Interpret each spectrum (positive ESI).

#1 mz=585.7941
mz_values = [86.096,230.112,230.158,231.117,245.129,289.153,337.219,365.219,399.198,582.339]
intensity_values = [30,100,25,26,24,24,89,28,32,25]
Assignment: By mass alone: 86.096 C5H12N+. Often a marker: 86.096 (leucine or isoleucine immonium); isomers are possible. RT 4.6 min.

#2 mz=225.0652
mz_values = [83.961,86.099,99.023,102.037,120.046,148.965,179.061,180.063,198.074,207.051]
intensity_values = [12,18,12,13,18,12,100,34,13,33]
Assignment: Tentatively phenazine-1-carboxylic acid, O=C(O)c1cccc2nc3ccccc3nc12 (C13H8N2O2, [M+H]+). RT 5.1 min.

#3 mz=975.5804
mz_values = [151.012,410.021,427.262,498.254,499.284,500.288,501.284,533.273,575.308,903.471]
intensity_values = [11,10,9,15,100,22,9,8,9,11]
annotation = ["","","","","","","","","C28H47O12+",""]
Assignment: Tentative composition C48H88NaO18+. Another ion of the same compound would help confirm this. RT 6.8 min.

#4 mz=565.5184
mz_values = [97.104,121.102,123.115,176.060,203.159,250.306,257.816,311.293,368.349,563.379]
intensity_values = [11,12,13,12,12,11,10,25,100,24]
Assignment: Tentative composition C36H69O4+. Some main peaks are unassigned, so the spectrum may be mixed. RT 8.5 min.

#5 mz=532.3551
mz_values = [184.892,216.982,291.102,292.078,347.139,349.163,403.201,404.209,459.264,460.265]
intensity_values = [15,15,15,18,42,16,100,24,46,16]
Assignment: Tentative composition C31H51NO4P+. Another ion of the same compound would help confirm this. RT 9.6 min.

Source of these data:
Organism listed for the study: Homo sapiens
Instrument: maXis
Preparation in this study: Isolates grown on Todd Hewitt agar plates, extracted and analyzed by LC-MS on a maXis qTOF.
Sample: material: clinical isolate from cystic fibrosis patient; medium: Todd Hewitt agar
Dataset: CF Strains Todd Hewitt Agar
